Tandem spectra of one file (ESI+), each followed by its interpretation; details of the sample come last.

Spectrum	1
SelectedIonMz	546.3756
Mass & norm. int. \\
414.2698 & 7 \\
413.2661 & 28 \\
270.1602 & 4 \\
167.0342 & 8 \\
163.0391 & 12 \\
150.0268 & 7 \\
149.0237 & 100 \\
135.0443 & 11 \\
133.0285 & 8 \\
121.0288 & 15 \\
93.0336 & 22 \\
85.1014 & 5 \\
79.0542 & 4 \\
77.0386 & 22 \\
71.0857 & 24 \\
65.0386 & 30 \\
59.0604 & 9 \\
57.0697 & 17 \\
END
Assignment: Small ions: 93.0336 C6H5O+, 77.0386 C6H5+, 71.0857 C5H11+, 65.0386 C5H5+, 59.0604 C2H7N2+, 57.0697 C4H9+. Formula candidates: C25H57NO9P+ 0.49. RT = 878 s

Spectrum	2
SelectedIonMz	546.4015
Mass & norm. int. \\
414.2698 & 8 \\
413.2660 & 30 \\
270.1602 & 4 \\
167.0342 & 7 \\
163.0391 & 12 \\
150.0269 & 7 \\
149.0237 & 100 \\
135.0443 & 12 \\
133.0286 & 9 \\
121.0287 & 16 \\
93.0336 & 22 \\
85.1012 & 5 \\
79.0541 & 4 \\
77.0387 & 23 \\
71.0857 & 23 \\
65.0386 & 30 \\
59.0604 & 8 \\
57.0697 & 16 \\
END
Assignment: Small ions: 93.0336 C6H5O+, 77.0387 C6H5+, 71.0857 C5H11+, 65.0386 C5H5+, 59.0604 C2H7N2+, 57.0697 C4H9+. RT = 879 s

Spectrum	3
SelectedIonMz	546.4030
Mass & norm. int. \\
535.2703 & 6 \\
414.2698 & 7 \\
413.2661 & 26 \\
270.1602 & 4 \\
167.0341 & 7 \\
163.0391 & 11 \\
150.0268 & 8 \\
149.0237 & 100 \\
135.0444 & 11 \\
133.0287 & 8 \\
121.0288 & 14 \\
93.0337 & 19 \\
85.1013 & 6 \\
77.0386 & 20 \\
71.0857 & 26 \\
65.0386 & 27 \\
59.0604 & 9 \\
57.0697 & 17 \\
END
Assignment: Small ions: 93.0337 C6H5O+, 85.1013 C6H13+, 77.0386 C6H5+, 71.0857 C5H11+, 65.0386 C5H5+, 59.0604 C2H7N2+, 57.0697 C4H9+. RT = 880 s

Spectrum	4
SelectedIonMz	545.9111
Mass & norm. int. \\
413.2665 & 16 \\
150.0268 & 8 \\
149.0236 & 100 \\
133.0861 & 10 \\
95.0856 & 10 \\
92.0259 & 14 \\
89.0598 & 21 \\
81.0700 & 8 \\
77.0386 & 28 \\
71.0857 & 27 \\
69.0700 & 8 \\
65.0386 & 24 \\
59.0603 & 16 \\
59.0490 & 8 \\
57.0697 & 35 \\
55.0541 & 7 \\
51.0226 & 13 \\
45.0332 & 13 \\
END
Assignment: Small ions: 95.0856 C7H11+, 89.0598 C4H9O2+, 81.0700 C6H9+, 77.0386 C6H5+, 71.0857 C5H11+, 69.0700 C5H9+, 65.0386 C5H5+, 59.0603 C2H7N2+, 59.0490 C3H7O+, 57.0697 C4H9+, 55.0541 C4H7+, 51.0226 C4H3+, 45.0332 C2H5O+. Commonly read as 89.0598 (polyethylene glycol unit), though other structures fit. RT = 880 s

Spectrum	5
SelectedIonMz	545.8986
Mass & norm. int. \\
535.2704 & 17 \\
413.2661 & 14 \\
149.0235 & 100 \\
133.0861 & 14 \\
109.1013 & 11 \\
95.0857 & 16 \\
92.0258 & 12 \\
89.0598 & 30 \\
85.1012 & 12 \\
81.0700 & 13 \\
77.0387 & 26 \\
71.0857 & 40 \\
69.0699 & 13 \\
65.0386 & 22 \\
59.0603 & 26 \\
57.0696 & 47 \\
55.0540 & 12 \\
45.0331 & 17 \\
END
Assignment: Small ions: 109.1013 C8H13+, 95.0857 C7H11+, 89.0598 C4H9O2+, 85.1012 C6H13+, 81.0700 C6H9+, 77.0387 C6H5+, 71.0857 C5H11+, 69.0699 C5H9+, 65.0386 C5H5+, 59.0603 C2H7N2+, 57.0696 C4H9+, 55.0540 C4H7+, 45.0331 C2H5O+. Commonly read as 89.0598 (polyethylene glycol unit), though other structures fit. RT = 881 s

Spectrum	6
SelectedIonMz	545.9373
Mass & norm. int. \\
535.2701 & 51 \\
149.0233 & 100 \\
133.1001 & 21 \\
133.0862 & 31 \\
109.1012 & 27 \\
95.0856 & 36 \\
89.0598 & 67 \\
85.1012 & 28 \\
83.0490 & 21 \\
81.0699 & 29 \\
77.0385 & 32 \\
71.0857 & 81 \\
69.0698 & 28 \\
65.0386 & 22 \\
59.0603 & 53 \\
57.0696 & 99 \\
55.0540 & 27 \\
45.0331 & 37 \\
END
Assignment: Small ions: 109.1012 C8H13+, 95.0856 C7H11+, 89.0598 C4H9O2+, 85.1012 C6H13+, 83.0490 C5H7O+, 81.0699 C6H9+, 77.0385 C6H5+, 71.0857 C5H11+, 69.0698 C5H9+, 65.0386 C5H5+, 59.0603 C2H7N2+, 57.0696 C4H9+, 55.0540 C4H7+, 45.0331 C2H5O+. Commonly read as 89.0598 (polyethylene glycol unit), though other structures fit. RT = 882 s

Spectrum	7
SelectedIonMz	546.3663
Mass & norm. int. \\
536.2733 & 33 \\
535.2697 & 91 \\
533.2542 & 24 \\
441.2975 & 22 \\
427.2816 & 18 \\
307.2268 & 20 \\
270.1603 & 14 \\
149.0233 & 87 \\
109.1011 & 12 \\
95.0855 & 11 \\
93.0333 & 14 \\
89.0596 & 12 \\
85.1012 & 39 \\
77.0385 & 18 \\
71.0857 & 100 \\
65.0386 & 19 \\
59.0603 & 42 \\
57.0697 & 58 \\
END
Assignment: Best ion formula, uncertain: C25H56NO9S+. This spectrum alone may not be enough to confirm it. RT = 882 s.
Candidates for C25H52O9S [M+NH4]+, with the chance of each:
CCCCCCCCCCCCCCCOCCOCCOCCOCCOCCOS(=O)(=O)O: 0.44
other: 0.56
Peak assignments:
m/z 57.0697 C4H9+
m/z 65.0386 C5H5+
m/z 71.0857 C5H11+
m/z 77.0385 C6H5+
m/z 85.1012 C6H13+
m/z 89.0596 C4H9O2+
m/z 93.0333 C6H5O+
m/z 95.0855 C7H11+
m/z 109.1011 C8H13+
m/z 149.0233 C8H5O3+

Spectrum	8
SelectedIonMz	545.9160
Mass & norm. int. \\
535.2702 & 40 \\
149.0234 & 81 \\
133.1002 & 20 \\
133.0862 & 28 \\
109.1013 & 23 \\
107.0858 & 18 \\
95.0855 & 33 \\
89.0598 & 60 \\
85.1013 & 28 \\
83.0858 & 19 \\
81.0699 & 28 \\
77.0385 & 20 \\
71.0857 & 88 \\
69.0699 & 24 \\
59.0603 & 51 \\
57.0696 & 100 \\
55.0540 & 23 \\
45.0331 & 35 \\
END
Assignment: Small ions: 109.1013 C8H13+, 107.0858 C8H11+, 95.0855 C7H11+, 89.0598 C4H9O2+, 85.1013 C6H13+, 83.0858 C6H11+, 81.0699 C6H9+, 77.0385 C6H5+, 71.0857 C5H11+, 69.0699 C5H9+, 59.0603 C2H7N2+, 57.0696 C4H9+, 55.0540 C4H7+, 45.0331 C2H5O+. Commonly read as 89.0598 (polyethylene glycol unit), though other structures fit. RT = 883 s

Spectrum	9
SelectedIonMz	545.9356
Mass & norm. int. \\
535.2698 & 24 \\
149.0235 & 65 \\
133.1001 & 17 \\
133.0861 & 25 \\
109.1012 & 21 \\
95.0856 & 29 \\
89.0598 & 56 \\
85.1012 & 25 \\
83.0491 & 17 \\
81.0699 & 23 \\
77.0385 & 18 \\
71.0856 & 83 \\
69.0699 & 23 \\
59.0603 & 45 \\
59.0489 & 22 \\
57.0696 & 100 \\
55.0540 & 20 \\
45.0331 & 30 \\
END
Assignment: Small ions: 109.1012 C8H13+, 95.0856 C7H11+, 89.0598 C4H9O2+, 85.1012 C6H13+, 83.0491 C5H7O+, 81.0699 C6H9+, 77.0385 C6H5+, 71.0856 C5H11+, 69.0699 C5H9+, 59.0603 C2H7N2+, 59.0489 C3H7O+, 57.0696 C4H9+, 55.0540 C4H7+, 45.0331 C2H5O+. Commonly read as 89.0598 (polyethylene glycol unit), though other structures fit. RT = 883 s

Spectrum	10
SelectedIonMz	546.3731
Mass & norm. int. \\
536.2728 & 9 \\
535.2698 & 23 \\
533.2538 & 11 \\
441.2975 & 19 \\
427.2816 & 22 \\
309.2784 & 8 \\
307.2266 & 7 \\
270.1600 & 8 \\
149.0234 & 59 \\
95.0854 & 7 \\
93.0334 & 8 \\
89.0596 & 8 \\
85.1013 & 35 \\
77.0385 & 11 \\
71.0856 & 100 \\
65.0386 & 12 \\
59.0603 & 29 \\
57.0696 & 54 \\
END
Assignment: Small ions: 95.0854 C7H11+, 93.0334 C6H5O+, 89.0596 C4H9O2+, 85.1013 C6H13+, 77.0385 C6H5+, 71.0856 C5H11+, 65.0386 C5H5+, 59.0603 C2H7N2+, 57.0696 C4H9+. RT = 884 s

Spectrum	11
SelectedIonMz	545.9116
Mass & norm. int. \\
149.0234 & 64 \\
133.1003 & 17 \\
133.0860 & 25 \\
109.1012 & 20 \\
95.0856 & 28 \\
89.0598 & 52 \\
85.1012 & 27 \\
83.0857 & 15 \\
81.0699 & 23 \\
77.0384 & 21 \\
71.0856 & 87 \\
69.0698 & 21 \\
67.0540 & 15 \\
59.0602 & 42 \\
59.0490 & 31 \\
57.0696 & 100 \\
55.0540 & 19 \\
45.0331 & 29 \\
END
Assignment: Small ions: 109.1012 C8H13+, 95.0856 C7H11+, 89.0598 C4H9O2+, 85.1012 C6H13+, 83.0857 C6H11+, 81.0699 C6H9+, 77.0384 C6H5+, 71.0856 C5H11+, 69.0698 C5H9+, 67.0540 C5H7+, 59.0602 C2H7N2+, 59.0490 C3H7O+, 57.0696 C4H9+, 55.0540 C4H7+, 45.0331 C2H5O+. Commonly read as 89.0598 (polyethylene glycol unit), though other structures fit. RT = 884 s

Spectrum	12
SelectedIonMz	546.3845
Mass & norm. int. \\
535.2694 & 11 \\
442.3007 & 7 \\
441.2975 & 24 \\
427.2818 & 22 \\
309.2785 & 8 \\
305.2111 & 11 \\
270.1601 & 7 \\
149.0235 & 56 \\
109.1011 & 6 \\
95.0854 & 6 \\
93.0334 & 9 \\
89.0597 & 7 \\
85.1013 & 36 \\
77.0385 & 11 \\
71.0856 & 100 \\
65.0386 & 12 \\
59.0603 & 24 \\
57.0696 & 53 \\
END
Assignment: Small ions: 109.1011 C8H13+, 95.0854 C7H11+, 93.0334 C6H5O+, 89.0597 C4H9O2+, 85.1013 C6H13+, 77.0385 C6H5+, 71.0856 C5H11+, 65.0386 C5H5+, 59.0603 C2H7N2+, 57.0696 C4H9+. RT = 885 s

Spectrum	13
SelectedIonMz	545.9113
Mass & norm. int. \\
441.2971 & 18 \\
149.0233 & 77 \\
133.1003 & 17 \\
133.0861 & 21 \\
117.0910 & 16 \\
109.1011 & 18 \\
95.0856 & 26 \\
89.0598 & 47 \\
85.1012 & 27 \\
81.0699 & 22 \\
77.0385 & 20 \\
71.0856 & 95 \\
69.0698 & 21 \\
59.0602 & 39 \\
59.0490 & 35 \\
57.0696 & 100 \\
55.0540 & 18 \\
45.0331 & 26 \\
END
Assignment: Small ions: 117.0910 C6H13O2+, 109.1011 C8H13+, 95.0856 C7H11+, 89.0598 C4H9O2+, 85.1012 C6H13+, 81.0699 C6H9+, 77.0385 C6H5+, 71.0856 C5H11+, 69.0698 C5H9+, 59.0602 C2H7N2+, 59.0490 C3H7O+, 57.0696 C4H9+, 55.0540 C4H7+, 45.0331 C2H5O+. Commonly read as 89.0598 (polyethylene glycol unit), though other structures fit. RT = 885 s

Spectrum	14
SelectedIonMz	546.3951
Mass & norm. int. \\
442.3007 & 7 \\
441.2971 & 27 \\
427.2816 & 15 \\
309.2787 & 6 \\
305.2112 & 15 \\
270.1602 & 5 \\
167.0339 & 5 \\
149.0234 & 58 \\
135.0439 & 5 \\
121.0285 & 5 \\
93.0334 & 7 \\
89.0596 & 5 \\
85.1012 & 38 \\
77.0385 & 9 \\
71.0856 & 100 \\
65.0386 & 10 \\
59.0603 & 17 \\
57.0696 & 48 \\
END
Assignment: Small ions: 93.0334 C6H5O+, 89.0596 C4H9O2+, 85.1012 C6H13+, 77.0385 C6H5+, 71.0856 C5H11+, 65.0386 C5H5+, 59.0603 C2H7N2+, 57.0696 C4H9+. Formula candidates: C36H52NO3+ 0.11. RT = 885 s

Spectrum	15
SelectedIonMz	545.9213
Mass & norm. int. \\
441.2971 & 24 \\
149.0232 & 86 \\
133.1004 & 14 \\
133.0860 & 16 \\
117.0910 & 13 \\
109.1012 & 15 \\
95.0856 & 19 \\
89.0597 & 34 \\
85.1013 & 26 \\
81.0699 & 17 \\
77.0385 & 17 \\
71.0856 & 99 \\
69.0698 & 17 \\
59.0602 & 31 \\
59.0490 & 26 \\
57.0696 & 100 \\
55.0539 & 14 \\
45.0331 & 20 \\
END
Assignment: Small ions: 117.0910 C6H13O2+, 109.1012 C8H13+, 95.0856 C7H11+, 89.0597 C4H9O2+, 85.1013 C6H13+, 81.0699 C6H9+, 77.0385 C6H5+, 71.0856 C5H11+, 69.0698 C5H9+, 59.0602 C2H7N2+, 59.0490 C3H7O+, 57.0696 C4H9+, 55.0539 C4H7+, 45.0331 C2H5O+. Commonly read as 89.0597 (polyethylene glycol unit), though other structures fit. RT = 886 s

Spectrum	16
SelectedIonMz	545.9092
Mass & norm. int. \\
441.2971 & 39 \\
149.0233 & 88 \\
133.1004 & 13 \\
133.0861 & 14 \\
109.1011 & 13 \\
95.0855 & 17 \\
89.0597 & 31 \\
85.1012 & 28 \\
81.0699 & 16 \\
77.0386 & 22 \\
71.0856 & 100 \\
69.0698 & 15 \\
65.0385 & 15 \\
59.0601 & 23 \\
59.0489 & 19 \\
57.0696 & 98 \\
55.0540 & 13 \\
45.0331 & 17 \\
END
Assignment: Small ions: 109.1011 C8H13+, 95.0855 C7H11+, 89.0597 C4H9O2+, 85.1012 C6H13+, 81.0699 C6H9+, 77.0386 C6H5+, 71.0856 C5H11+, 69.0698 C5H9+, 65.0385 C5H5+, 59.0601 C2H7N2+, 59.0489 C3H7O+, 57.0696 C4H9+, 55.0540 C4H7+, 45.0331 C2H5O+. Commonly read as 89.0597 (polyethylene glycol unit), though other structures fit. RT = 886 s

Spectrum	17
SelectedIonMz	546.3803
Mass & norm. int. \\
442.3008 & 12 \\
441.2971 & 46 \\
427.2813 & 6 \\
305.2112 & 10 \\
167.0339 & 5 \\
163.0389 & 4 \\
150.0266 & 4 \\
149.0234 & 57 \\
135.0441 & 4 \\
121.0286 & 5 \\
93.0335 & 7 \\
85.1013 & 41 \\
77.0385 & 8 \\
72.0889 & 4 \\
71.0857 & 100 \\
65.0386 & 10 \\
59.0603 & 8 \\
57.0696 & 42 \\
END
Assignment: Small ions: 93.0335 C6H5O+, 85.1013 C6H13+, 77.0385 C6H5+, 71.0857 C5H11+, 65.0386 C5H5+, 59.0603 C2H7N2+, 57.0696 C4H9+. RT = 887 s

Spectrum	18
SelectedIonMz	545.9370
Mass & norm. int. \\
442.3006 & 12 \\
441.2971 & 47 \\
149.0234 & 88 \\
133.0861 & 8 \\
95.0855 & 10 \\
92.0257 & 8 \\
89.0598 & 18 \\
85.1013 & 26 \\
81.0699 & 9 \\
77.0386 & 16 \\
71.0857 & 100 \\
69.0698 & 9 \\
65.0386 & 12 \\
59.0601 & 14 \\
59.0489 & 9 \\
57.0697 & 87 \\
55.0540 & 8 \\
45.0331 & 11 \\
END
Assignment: Small ions: 95.0855 C7H11+, 89.0598 C4H9O2+, 85.1013 C6H13+, 81.0699 C6H9+, 77.0386 C6H5+, 71.0857 C5H11+, 69.0698 C5H9+, 65.0386 C5H5+, 59.0601 C2H7N2+, 59.0489 C3H7O+, 57.0697 C4H9+, 55.0540 C4H7+, 45.0331 C2H5O+. Commonly read as 89.0598 (polyethylene glycol unit), though other structures fit. RT = 887 s

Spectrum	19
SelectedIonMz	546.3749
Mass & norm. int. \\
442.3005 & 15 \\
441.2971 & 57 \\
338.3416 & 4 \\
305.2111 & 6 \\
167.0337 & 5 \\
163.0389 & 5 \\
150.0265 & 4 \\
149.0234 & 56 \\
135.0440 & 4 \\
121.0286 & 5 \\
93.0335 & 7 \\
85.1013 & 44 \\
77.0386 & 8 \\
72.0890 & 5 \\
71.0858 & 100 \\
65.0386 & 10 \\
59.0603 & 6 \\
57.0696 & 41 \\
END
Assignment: Small ions: 93.0335 C6H5O+, 85.1013 C6H13+, 77.0386 C6H5+, 71.0858 C5H11+, 65.0386 C5H5+, 59.0603 C2H7N2+, 57.0696 C4H9+. RT = 888 s

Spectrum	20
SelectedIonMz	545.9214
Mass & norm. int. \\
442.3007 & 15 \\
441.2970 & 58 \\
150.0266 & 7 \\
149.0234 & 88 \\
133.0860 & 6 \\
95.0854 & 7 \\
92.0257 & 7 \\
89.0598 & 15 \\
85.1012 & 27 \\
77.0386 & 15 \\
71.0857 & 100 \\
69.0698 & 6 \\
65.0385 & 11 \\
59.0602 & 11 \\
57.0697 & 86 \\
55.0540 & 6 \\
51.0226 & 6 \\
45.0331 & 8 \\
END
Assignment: Small ions: 95.0854 C7H11+, 89.0598 C4H9O2+, 85.1012 C6H13+, 77.0386 C6H5+, 71.0857 C5H11+, 69.0698 C5H9+, 65.0385 C5H5+, 59.0602 C2H7N2+, 57.0697 C4H9+, 55.0540 C4H7+, 51.0226 C4H3+, 45.0331 C2H5O+. RT = 888 s

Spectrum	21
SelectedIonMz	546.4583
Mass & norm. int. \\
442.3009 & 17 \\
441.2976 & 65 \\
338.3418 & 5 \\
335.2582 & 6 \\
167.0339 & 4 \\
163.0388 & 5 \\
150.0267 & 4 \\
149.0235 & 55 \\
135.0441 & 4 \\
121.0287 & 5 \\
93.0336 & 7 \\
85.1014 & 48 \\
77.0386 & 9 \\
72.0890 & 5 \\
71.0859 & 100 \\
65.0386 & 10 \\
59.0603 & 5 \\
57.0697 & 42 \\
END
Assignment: Small ions: 93.0336 C6H5O+, 85.1014 C6H13+, 77.0386 C6H5+, 71.0859 C5H11+, 65.0386 C5H5+, 57.0697 C4H9+. RT = 888 s

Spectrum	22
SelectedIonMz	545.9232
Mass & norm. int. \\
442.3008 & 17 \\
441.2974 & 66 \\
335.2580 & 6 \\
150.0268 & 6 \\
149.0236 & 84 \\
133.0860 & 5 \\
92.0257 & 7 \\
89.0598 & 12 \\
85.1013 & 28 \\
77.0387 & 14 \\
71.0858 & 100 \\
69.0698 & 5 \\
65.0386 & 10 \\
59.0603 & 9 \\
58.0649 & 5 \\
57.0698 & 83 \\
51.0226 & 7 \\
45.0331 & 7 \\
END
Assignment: Small ions: 89.0598 C4H9O2+, 85.1013 C6H13+, 77.0387 C6H5+, 71.0858 C5H11+, 69.0698 C5H9+, 65.0386 C5H5+, 59.0603 C2H7N2+, 57.0698 C4H9+, 51.0226 C4H3+, 45.0331 C2H5O+. RT = 889 s

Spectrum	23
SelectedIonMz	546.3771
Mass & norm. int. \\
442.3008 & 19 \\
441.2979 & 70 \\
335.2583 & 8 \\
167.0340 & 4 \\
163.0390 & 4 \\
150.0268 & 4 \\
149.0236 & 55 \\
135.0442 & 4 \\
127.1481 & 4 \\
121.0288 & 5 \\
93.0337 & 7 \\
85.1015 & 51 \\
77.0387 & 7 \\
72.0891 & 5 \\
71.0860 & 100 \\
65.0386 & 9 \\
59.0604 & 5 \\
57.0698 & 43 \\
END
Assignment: Small ions: 93.0337 C6H5O+, 85.1015 C6H13+, 77.0387 C6H5+, 71.0860 C5H11+, 65.0386 C5H5+, 57.0698 C4H9+. RT = 889 s

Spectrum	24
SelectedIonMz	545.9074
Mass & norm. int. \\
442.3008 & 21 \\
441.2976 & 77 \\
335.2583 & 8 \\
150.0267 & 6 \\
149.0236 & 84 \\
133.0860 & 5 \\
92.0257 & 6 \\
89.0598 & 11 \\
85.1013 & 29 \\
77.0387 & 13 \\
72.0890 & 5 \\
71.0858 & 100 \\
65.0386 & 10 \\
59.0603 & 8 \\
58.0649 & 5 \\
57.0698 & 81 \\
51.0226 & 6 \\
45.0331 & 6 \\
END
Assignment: Small ions: 89.0598 C4H9O2+, 85.1013 C6H13+, 77.0387 C6H5+, 71.0858 C5H11+, 65.0386 C5H5+, 59.0603 C2H7N2+, 58.0649 C3H8N+, 57.0698 C4H9+, 51.0226 C4H3+, 45.0331 C2H5O+. RT = 889 s

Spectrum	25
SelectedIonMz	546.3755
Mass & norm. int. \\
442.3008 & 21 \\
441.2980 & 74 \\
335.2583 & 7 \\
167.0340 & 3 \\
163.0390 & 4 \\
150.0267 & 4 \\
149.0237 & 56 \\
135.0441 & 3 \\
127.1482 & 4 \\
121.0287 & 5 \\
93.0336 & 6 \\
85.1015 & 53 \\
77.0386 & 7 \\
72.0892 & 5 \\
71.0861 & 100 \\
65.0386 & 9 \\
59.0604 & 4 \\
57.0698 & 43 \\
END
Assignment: Small ions: 93.0336 C6H5O+, 85.1015 C6H13+, 77.0386 C6H5+, 65.0386 C5H5+, 57.0698 C4H9+. RT = 890 s

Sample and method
Source given for the study: Water
Sample: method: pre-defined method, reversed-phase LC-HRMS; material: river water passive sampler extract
Keywords: Network
